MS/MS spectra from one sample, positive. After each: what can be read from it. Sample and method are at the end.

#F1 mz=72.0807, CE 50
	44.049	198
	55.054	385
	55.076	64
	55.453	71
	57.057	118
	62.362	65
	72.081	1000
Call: Ion C4H10N+, likely [M+H]+ of C4H9N; structure open. Estimated probability 0.89. Observed at 10.5 min.
Candidates, with the chance of each: 0.21 Pyrrolidine, C1CCNC1 as [M+H]+; 0.05 1-amino-2-methylpropan-2-ol, CC(C)(O)CN as [M+H-H2O]+; 0.74 other
Fragment ions: 44.049 = C2H6N+; 55.054 = C4H7+; 72.081 = C4H10N+ (precursor)

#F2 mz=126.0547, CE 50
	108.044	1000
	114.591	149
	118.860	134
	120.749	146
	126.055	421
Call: Ion C6H8NO2+, likely [M+H]+ of C6H7NO2; structure open. This scan alone may not settle the call. Estimated probability 0.91. The spectrum may be mixed. Observed at 10.5 min.
Fragment ions: 108.044 = C6H6NO+; 126.055 = C6H8NO2+ (precursor)

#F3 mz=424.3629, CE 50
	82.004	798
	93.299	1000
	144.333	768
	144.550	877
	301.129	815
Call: Best ion formula, uncertain: C22H50NO6+. This scan alone may not settle the call. Much of the strong signal is not assigned to this ion. Observed at 10.5 min.

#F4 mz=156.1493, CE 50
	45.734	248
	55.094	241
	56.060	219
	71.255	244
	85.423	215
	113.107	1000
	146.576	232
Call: Ion formula C8H18N3+; adduct and structure open. This scan alone may not settle the call. Much of the strong signal is not assigned to this ion. Observed at 10.5 min.

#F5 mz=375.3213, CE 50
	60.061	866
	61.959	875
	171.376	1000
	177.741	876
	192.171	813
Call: Best ion formula, uncertain: C20H43N2O4+. This scan alone may not settle the call. Much of the strong signal is not assigned to this ion. Observed at 10.5 min.

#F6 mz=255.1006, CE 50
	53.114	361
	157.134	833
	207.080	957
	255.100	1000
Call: Best ion formula, uncertain: C8H19N2O5S+. This scan alone may not settle the call. Estimated probability 0.77. Observed at 10.5 min.
Fragment ions: 157.134 = C8H17N2O+; 207.080 = C7H15N2O3S+; 255.100 = C8H19N2O5S+ (precursor)

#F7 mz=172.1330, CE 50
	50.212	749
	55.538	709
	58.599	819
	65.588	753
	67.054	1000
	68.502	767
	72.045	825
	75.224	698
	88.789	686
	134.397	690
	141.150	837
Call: Ion formula C9H18NO2+; adduct and structure open. Much of the strong signal is not assigned to this ion. Observed at 10.5 min.

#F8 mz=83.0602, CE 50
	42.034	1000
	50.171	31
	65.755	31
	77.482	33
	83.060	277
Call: Ion formula C4H7N2+; adduct and structure open. This scan alone may not settle the call. Estimated probability 0.97. Observed at 10.5 min.
Fragment ions: 42.034 = C2H4N+; 83.060 = C4H7N2+ (precursor)

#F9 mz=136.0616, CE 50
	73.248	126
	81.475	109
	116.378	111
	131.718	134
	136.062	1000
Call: Ion formula C5H6N5+; adduct and structure open. This scan alone may not settle the call. Observed at 10.5 min.

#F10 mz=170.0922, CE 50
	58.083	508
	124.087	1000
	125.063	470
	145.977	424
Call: Ion C7H12N3O2+, likely [M+H]+ of C7H11N3O2; structure open. Much of the strong signal is not assigned to this ion. The spectrum may be mixed. Observed at 10.5 min.

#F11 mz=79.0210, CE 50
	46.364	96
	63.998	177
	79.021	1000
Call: Likely Dimethyl sulfoxide, C[S+](C)[O-] (C2H6OS, [M+H]+). This scan alone may not settle the call. Estimated probability 0.73. Observed at 10.5 min.
Candidates for C2H6OS [M+H]+, with the chance of each: 0.73 Dimethyl sulfoxide, C[S+](C)[O-]; 0.10 2-Mercaptoethanol, OCCS; 0.17 other

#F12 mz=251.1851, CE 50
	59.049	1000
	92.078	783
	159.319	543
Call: Ion formula C12H27O5+; adduct and structure open. This scan alone may not settle the call. Much of the strong signal is not assigned to this ion. Observed at 10.5 min.

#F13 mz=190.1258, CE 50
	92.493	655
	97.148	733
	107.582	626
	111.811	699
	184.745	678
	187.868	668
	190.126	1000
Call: Best ion formula, uncertain: C9H20NOS+. This scan alone may not settle the call. Much of the strong signal is not assigned to this ion. Observed at 10.5 min.

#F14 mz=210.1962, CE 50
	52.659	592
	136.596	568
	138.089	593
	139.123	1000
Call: Ion formula C12H24N3+; adduct and structure open. This scan alone may not settle the call. Much of the strong signal is not assigned to this ion. Observed at 10.5 min.

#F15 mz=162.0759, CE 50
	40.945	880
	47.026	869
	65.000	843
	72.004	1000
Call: Best ion formula, uncertain: C6H12NO4+. Much of the strong signal is not assigned to this ion. Observed at 10.5 min.

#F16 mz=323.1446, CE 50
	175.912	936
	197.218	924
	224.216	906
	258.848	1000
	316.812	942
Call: Best ion formula, uncertain: C12H23N2O8+. This scan alone may not settle the call. Much of the strong signal is not assigned to this ion. Observed at 10.5 min.

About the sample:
Sample origin: Homo sapiens (uninfected)
Instrument: Thermo Orbitrap Exploris 240
Run details: health: uninfected; material: red blood cells; treatment: vehicle (DMSO); time: 8 h; chromatography: HILIC; Atlantis Premier BEH Z-HILIC (100 x 2.1mm, 1.7um)
Data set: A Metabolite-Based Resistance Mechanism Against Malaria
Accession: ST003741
